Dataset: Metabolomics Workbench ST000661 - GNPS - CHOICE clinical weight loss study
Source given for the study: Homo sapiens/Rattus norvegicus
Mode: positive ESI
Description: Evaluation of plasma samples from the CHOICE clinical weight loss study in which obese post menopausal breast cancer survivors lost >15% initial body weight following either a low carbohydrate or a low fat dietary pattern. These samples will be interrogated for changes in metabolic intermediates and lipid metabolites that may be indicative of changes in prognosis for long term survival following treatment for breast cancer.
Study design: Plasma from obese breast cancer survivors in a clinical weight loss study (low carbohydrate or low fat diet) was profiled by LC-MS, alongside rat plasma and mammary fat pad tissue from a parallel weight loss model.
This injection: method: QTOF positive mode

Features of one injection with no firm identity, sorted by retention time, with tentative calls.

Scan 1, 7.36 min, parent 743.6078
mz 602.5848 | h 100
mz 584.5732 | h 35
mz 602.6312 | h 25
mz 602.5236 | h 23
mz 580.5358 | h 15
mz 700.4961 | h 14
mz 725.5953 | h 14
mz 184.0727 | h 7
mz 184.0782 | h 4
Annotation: Ion formula probably C42H84N2O6P+. A better scan would help confirm this. Estimated probability 0.77.
Peak assignments: m/z 184.0727 C5H15NO4P+; m/z 602.5848 C40H76NO2+; m/z 725.5953 C42H82N2O5P+ loss of H2O

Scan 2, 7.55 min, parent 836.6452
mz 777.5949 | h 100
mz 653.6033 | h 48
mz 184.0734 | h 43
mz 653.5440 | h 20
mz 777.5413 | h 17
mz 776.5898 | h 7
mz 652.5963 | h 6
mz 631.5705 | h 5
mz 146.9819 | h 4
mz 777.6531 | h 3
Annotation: Ion formula probably C47H92NNaO7P+.

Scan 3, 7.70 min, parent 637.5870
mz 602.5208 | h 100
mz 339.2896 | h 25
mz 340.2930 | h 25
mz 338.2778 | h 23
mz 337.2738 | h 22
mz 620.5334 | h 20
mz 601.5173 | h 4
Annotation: Ion formula probably C39H77N2O4+. Some main peaks are unassigned, so the spectrum may be mixed.

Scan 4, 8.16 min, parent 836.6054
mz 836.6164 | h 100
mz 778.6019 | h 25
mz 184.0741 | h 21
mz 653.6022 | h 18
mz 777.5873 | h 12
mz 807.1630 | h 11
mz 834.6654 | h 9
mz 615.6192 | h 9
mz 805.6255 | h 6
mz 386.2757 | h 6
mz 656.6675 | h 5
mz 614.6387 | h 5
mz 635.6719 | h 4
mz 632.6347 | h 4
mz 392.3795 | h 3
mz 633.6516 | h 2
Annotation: Ion formula probably C46H88NNaO8P+. Another ion of the same compound would help confirm this. Estimated probability 0.66.
Peak assignments: m/z 633.6516 C43H85O2+; m/z 635.6719 C43H87O2+; m/z 836.6164 C46H88NNaO8P+ (precursor)

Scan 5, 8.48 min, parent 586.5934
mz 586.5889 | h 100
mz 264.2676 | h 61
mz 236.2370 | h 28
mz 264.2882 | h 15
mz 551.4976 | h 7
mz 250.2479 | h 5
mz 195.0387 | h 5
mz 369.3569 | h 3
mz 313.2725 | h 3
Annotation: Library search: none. Tentative formulas, best first: C40H76NO+ (score 0.60, explains 48%). Under C40H76NO+: fragment formulas: 264.2676 C18H34N+, 236.2370 C16H30N+.

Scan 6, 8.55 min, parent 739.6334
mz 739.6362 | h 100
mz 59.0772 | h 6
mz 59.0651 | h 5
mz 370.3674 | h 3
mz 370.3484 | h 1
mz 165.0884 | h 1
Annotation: Ion formula probably C47H83N2O4+. Another ion of the same compound would help confirm this.

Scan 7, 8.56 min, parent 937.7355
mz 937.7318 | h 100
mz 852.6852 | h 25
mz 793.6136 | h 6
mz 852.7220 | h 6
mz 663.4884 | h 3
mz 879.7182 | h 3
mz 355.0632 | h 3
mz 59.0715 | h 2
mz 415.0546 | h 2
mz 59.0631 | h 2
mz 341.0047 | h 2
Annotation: Ion formula probably C52H103N2NaO8P+. Another ion of the same compound would help confirm this. Estimated probability 0.64.
Peak assignments: m/z 793.6136 C45H87NaO7P+; m/z 879.7182 C51H101NaO7P+ loss of CH2N2O; m/z 937.7318 C52H103N2NaO8P+ (precursor)

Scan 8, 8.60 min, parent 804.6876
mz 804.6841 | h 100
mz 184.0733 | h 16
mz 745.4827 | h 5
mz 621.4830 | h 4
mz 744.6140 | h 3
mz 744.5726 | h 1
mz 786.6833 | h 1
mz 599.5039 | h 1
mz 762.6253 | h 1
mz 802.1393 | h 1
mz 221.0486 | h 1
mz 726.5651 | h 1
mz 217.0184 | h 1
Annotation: Tentatively the lipid LPC 38:0 (C46H94NO7P, [M+H]+). Estimated probability 0.55.
Peak assignments: m/z 184.0733 C5H15NO4P+; m/z 621.4830 C34H70O7P+; m/z 804.6841 C46H95NO7P+ (precursor)

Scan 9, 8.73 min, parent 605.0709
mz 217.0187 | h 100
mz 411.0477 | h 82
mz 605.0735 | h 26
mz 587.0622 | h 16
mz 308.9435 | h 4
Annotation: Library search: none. Tentative formulas, best first: C19H26O20P+ (score 0.21, explains 96%); C21H21N2O19+ (score 0.13, explains 96%). Precursor loses H2O to 587.0622.

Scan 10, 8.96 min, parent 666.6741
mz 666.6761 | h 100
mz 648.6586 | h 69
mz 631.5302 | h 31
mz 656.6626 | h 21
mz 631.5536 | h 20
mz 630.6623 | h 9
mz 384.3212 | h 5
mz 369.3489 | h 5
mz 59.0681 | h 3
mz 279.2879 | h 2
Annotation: Ion formula probably C43H88NO3+.

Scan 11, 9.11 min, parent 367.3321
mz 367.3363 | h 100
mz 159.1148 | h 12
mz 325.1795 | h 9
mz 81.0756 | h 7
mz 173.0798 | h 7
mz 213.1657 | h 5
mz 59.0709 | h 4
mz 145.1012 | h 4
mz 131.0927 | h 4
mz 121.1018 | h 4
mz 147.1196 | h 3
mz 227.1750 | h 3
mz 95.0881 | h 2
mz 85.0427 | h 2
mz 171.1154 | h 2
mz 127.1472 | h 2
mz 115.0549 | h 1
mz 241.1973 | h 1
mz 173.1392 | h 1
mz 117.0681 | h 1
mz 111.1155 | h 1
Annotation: Ion formula probably C27H43+. A better scan would help confirm this.

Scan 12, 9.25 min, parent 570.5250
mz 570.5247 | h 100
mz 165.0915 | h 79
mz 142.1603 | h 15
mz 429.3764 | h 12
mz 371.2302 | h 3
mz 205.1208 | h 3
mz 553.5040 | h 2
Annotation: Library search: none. Tentative formulas, best first: C38H68NO2+ (score 0.38, explains 35%).

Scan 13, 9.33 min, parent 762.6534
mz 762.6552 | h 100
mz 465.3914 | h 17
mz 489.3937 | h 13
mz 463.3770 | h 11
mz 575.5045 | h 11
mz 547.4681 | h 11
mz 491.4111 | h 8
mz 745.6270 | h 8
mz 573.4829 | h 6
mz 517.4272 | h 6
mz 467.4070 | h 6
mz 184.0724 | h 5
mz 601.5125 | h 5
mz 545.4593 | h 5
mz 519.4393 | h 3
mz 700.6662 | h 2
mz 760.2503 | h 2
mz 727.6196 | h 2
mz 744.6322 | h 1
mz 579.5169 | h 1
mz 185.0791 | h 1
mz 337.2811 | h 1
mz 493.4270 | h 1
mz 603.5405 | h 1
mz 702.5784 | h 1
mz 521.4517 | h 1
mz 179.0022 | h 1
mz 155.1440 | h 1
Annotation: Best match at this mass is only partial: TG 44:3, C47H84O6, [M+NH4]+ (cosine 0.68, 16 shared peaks). No confident formula. Precursor loses NH3 to 745.6270.

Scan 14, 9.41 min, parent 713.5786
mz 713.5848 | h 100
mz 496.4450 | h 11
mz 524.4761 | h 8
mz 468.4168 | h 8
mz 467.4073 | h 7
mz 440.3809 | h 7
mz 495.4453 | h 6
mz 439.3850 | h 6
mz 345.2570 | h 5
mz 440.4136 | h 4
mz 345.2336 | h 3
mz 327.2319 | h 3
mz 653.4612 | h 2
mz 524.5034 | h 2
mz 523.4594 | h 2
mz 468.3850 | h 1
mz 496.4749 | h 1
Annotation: Ion formula probably C47H78NaO3+. Another ion of the same compound would help confirm this.

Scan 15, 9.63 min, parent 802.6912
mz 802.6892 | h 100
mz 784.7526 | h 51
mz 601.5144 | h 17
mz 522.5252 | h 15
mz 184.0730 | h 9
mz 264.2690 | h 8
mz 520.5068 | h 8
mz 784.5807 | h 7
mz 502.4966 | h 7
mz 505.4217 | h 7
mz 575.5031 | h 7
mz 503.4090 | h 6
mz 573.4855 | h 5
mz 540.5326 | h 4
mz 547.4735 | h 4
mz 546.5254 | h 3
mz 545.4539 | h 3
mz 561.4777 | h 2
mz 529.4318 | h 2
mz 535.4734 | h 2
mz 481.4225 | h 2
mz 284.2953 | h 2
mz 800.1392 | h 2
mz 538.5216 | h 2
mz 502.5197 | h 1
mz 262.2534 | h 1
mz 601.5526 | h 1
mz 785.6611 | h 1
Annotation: Ion formula probably C50H92NO6+.
